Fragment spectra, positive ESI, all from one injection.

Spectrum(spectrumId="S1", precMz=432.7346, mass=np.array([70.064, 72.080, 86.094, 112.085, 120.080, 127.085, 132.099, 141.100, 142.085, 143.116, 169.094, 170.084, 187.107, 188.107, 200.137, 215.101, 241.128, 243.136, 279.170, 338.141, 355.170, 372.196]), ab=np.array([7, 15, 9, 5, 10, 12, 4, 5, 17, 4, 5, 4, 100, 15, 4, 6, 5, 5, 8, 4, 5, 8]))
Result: Low-mass fragments fit 120.080 C8H10N+, 72.080 C4H10N+, 70.064 C4H8N+. No confident formula. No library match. Observed at 3.3 min.

Spectrum(spectrumId="S2", precMz=479.3869, mass=np.array([72.080, 89.106, 126.090, 128.104, 159.114, 171.151, 227.143, 227.179, 293.226, 309.253, 319.243, 337.253, 408.328, 409.327, 425.351, 426.354, 427.355, 443.362, 444.364, 461.375, 462.378, 479.383]), ab=np.array([21, 5, 6, 4, 9, 6, 9, 5, 4, 4, 6, 15, 48, 12, 80, 29, 6, 41, 15, 41, 12, 100]), annotation=["C4H10N+", "C4H13N2+", "C7H12NO+", "", "", "", "C16H19O+", "C17H23+", "", "C18H33N2O2+", "", "", "", "C25H45O4+ (loss of C3H6N2)", "C28H45N2O+ (loss of 3 H2O)", "", "", "C28H47N2O2+ (loss of 2 H2O)", "", "", "", "C28H51N2O4+ (precursor)"])
Result: Likely Putrescine-CA, CC(CCC(=O)NCCCCN)C1CCC2C3C(O)CC4CC(O)CCC4(C)C3CC(O)C12C or a close isomer (C28H50N2O4, [M+H]+). Class: Steroids and steroid derivatives. Confidence 0.89. Observed at 4.4 min.
Possible structures for C28H50N2O4 [M+H]+ (probability): Putrescine-CA, CC(CCC(=O)NCCCCN)C1CCC2C3C(O)CC4CC(O)CCC4(C)C3CC(O)C12C: 0.48 | CC(CCC(=O)NCCCCN)C1CCC2C3C(O)C(O)C4CC(O)CCC4(C)C3CCC12C (in silico): 0.03 | other: 0.49

Spectrum(spectrumId="S3", precMz=615.3389, mass=np.array([70.063, 159.114, 199.108, 215.138, 227.102, 228.104, 231.169, 238.118, 239.127, 243.131, 244.120, 312.187, 340.184, 351.174, 357.176, 385.168, 439.254, 457.264, 458.262, 470.261, 480.251, 498.257]), ab=np.array([9, 7, 51, 9, 100, 23, 22, 11, 7, 15, 9, 7, 46, 7, 7, 17, 9, 55, 9, 7, 14, 9]), annotation=["", "", "C12H13N3+•", "C10H19N2O3+", "", "", "C11H23N2O3+", "", "", "", "", "", "C16H26N3O5+", "", "", "C16H25N4O7+", "", "", "C25H36N3O5+", "C26H36N3O5+", "C20H38N3O10+", ""])
Result: Tentative composition C27H47N6O10+. This scan alone may not settle the call. Confidence 0.63. Observed at 3.1 min.

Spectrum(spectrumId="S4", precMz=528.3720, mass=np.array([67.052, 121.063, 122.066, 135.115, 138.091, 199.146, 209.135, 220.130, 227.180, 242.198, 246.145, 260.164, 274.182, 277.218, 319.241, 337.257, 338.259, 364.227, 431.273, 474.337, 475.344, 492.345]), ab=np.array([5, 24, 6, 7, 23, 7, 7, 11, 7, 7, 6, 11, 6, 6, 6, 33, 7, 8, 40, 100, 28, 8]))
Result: Ion C32H50NO5+, likely [M+H]+ of C32H49NO5; structure open. Observed at 5.3 min.

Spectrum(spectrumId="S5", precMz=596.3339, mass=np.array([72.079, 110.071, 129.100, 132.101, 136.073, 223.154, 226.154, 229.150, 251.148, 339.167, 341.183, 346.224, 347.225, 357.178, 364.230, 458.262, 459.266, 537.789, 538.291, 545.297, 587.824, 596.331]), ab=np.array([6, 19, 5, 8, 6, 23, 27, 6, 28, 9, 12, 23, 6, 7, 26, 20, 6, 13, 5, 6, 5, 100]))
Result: Low-mass fragments fit 72.079 C4H10N+. No confident formula. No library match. Observed at 3.5 min.

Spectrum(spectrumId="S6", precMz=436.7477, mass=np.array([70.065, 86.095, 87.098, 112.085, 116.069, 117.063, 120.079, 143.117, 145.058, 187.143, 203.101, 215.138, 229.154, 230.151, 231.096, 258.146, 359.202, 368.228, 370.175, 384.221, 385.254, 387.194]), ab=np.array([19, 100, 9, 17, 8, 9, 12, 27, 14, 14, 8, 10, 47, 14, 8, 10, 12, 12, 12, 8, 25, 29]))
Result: Low-mass fragments fit 143.117 C7H15N2O+, 116.069 C5H10NO2+, 112.085 C5H10N3+, 86.095 C5H12N+, 70.065 C4H8N+. Possible markers: 86.095 (leucine or isoleucine immonium), 70.065 (proline immonium). No confident formula. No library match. Observed at 2.9 min.

Spectrum(spectrumId="S7", precMz=544.3416, mass=np.array([84.077, 110.070, 156.076, 157.079, 335.233, 367.148, 435.692, 436.995, 480.315, 508.312, 509.325, 526.328, 527.327, 528.320, 544.338]), ab=np.array([5, 24, 100, 14, 4, 4, 5, 4, 5, 5, 7, 41, 13, 5, 83]), annotation=["", "C5H8N3+", "C6H10N3O2+", "", "", "", "", "", "", "C30H42N3O4+ (loss of 2 H2O)", "", "", "", "", "C30H46N3O6+ (precursor)"])
Result: Ion C30H46N3O6+, likely [M+H]+ of C30H45N3O6; structure open. Class: Steroids and steroid derivatives. This scan alone may not settle the call. Confidence 0.87. Observed at 4.0 min.
Possible structures for C30H45N3O6 [M+H]+ (probability): CC(CCC(=O)NC(Cc1cnc[nH]1)C(=O)O)C1CCC2C3C(O)C(=O)C4CC(O)CCC4(C)C3CCC12C (in silico): 0.10 | CC(CCC(=O)NC(Cc1cnc[nH]1)C(=O)O)C1CCC2C3C(=O)CC4CC(O)CCC4(C)C3CC(O)C12C (in silico): 0.03 | other: 0.87

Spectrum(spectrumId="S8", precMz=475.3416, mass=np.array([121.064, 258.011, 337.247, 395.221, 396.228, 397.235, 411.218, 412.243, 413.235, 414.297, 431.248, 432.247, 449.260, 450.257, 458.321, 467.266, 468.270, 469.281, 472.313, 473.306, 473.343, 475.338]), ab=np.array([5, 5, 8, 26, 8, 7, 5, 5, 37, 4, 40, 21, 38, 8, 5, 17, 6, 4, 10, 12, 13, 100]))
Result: Tentative composition C27H48NaO5+. Another ion of the same compound would help confirm this. Some main peaks are unassigned, so the spectrum may be mixed. Observed at 5.4 min.

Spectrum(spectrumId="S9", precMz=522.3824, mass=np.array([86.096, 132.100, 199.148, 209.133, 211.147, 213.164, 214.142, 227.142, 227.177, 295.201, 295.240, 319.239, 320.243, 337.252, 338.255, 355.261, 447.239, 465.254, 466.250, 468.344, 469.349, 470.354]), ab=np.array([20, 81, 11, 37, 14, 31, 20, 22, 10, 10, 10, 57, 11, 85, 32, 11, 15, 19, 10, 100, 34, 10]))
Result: Ion formula C30H52NO6+; adduct and structure open. This scan alone may not settle the call. Observed at 5.5 min.

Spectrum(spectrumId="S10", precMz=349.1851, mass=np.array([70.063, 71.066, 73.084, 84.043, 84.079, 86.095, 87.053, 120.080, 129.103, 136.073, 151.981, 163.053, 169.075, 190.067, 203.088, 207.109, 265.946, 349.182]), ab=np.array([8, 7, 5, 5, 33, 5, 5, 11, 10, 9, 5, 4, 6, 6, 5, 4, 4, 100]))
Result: Low-mass fragments fit 120.080 C8H10N+, 86.095 C5H12N+. Possible markers: 120.080 (phenylalanine immonium), 86.095 (leucine or isoleucine immonium). No confident formula. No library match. Observed at 2.6 min.

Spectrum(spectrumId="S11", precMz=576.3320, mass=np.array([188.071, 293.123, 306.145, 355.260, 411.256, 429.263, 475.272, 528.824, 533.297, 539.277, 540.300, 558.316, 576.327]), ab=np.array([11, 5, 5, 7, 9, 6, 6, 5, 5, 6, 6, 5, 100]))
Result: Tentative composition C33H47NNaO6+. Observed at 5.3 min.

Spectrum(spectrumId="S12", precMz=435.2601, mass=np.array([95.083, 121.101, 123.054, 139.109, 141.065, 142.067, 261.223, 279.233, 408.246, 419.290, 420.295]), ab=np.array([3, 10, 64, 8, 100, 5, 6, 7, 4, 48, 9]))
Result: Low-mass fragments fit 141.065 C6H9N2O2+, 121.101 C9H13+. No confident formula. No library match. Observed at 4.9 min.

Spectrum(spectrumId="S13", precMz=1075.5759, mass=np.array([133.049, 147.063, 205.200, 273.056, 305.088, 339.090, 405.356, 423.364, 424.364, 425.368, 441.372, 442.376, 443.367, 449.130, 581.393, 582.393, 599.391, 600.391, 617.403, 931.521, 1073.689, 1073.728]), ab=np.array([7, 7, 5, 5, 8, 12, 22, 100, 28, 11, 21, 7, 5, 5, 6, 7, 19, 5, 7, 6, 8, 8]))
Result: Ion formula C53H87O22+; adduct and structure open. Observed at 4.5 min.

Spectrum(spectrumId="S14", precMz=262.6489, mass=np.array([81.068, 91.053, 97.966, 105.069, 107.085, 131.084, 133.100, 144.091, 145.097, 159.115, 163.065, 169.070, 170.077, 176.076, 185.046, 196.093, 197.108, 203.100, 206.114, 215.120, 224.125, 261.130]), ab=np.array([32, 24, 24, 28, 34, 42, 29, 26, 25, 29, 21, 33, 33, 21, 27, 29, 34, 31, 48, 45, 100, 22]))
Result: No confident formula. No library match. Observed at 4.8 min.

Spectrum(spectrumId="S15", precMz=607.3159, mass=np.array([123.043, 136.074, 144.080, 171.112, 197.126, 217.145, 270.139, 288.128, 290.103, 343.165, 344.168, 345.176, 439.212, 443.127, 464.223, 465.225, 466.228, 467.242, 482.225, 563.280, 589.306, 607.307]), ab=np.array([5, 5, 5, 7, 6, 5, 5, 5, 5, 100, 34, 6, 9, 6, 10, 10, 11, 5, 6, 8, 8, 44]), annotation=["C7H7O2+", "C8H10NO+", "C10H10N+", "C8H15N2O2+", "C10H17N2O2+", "", "", "", "", "", "", "", "", "", "", "C28H33O6+", "C26H32N3O5+", "", "C26H32N3O6+", "C31H39N4O6+ (loss of C2H4O)", "", "C33H43N4O7+ (precursor)"])
Result: Tentative composition C33H43N4O7+. Class: Tetrapyrroles and derivatives. Confidence 0.56. Observed at 3.7 min.

Spectrum(spectrumId="S16", precMz=236.1285, mass=np.array([84.957, 103.053, 104.056, 105.069, 120.080, 121.082, 139.007]), ab=np.array([5, 31, 6, 6, 100, 14, 4]), annotation=["", "C8H7+", "", "C8H9+", "C8H10N+", "", ""])
Result: Tentatively Phe-C4:0, CCCC(=O)NC(Cc1ccccc1)C(=O)O (C13H17NO3, [M+H]+). Class: Carboxylic acids and derivatives. Confidence 0.56. Observed at 3.9 min.
Possible structures for C13H17NO3 [M+H]+ (probability): Phe-C4:0, CCCC(=O)NC(Cc1ccccc1)C(=O)O: 0.56 | 2-(2-methylpropanoylamino)-3-phenylpropanoic acid, CC(C)C(=O)NC(Cc1ccccc1)C(=O)O: 0.06 | other: 0.38

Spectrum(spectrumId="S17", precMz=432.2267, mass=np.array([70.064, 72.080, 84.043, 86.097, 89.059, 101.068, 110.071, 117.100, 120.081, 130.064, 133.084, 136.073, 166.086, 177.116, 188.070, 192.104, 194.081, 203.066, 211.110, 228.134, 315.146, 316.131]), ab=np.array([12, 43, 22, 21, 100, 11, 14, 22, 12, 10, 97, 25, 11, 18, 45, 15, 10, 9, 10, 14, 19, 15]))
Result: Low-mass fragments fit 166.086 C9H12NO2+, 130.064 C9H8N+, 89.059 C4H9O2+, 86.097 C5H12N+, 84.043 C4H6NO+, 72.080 C4H10N+, 70.064 C4H8N+. Possible markers: 89.059 (polyethylene glycol unit), 86.097 (leucine or isoleucine immonium), 84.043 (glutamate or glutamine fragment). No confident formula. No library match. Observed at 3.0 min.

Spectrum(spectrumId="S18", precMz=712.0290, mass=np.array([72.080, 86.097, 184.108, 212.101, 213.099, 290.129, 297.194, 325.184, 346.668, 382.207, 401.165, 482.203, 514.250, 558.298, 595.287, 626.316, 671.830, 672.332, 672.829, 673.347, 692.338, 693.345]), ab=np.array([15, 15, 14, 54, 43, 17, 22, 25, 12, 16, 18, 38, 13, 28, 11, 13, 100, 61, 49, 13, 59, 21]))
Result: Low-mass fragments fit 86.097 C5H12N+, 72.080 C4H10N+. No confident formula. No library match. Observed at 3.8 min.

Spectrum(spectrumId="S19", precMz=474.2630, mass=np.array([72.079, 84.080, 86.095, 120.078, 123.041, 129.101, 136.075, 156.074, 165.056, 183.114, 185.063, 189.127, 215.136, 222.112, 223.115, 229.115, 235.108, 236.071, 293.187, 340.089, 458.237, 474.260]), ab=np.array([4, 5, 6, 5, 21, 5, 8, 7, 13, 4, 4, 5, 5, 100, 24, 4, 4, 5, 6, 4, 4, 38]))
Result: Low-mass fragments fit 86.095 C5H12N+, 84.080 C5H10N+. No confident formula. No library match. Observed at 2.7 min.

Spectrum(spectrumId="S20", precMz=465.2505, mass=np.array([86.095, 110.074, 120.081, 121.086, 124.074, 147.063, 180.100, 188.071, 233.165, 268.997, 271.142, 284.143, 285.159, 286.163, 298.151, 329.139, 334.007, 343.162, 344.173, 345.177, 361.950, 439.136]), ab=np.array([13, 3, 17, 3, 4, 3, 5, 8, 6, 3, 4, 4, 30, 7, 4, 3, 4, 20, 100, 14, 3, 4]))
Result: Low-mass fragments fit 120.081 C8H10N+, 86.095 C5H12N+. Possible markers: 120.081 (phenylalanine immonium). No confident formula. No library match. Observed at 3.9 min.

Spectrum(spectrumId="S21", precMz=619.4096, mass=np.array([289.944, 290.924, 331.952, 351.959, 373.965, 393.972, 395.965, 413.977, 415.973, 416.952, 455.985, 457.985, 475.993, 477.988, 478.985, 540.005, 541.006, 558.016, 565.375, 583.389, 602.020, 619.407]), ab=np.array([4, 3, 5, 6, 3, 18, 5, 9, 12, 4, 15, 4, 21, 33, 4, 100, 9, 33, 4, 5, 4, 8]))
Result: Tentative composition C30H60NaO11+. Some main peaks are unassigned, so the spectrum may be mixed. Observed at 4.4 min.

Spectrum(spectrumId="S22", precMz=466.3189, mass=np.array([76.038, 119.086, 135.114, 145.101, 147.115, 157.098, 158.079, 159.115, 183.115, 199.147, 209.132, 211.146, 213.166, 227.142, 227.180, 229.155, 293.228, 319.240, 320.241, 337.252, 412.284, 413.286]), ab=np.array([16, 18, 22, 20, 23, 21, 29, 26, 18, 35, 77, 21, 37, 47, 28, 17, 18, 41, 24, 100, 73, 31]), annotation=["C2H6NO2+", "C9H11+", "", "C11H13+", "", "", "C7H12NO3+ (piece *C(C)CCC(=O)NCC(=O)O)", "C12H15+", "C14H15+", "C15H19+", "", "C16H19+", "", "C16H19O+", "", "", "", "C24H31+", "C16H34NO5+", "C24H33O+", "C26H38NO3+ (loss of 3 H2O)", ""])
Result: [M+H]+ of C26H43NO6, probably glycocholic acid, CC(CCC(=O)NCC(=O)O)C1CCC2C3C(O)CC4CC(O)CCC4(C)C3CC(O)C12C. Class: Steroids and steroid derivatives. Confidence 0.85. Observed at 4.8 min.
Possible structures for C26H43NO6 [M+H]+ (probability): glycocholic acid, CC(CCC(=O)NCC(=O)O)C1CCC2C3C(O)CC4CC(O)CCC4(C)C3CC(O)C12C: 0.85 | other: 0.15

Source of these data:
Species: Homo sapiens
Mass spectrometer: maXis
Preparation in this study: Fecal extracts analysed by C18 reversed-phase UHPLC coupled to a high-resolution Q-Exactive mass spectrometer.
Clinical group: Crohn's disease
Material: feces
Title: IBD Severity Part 2 Human Samples
Keywords: Human, IBD, Fecal, Serum
Repository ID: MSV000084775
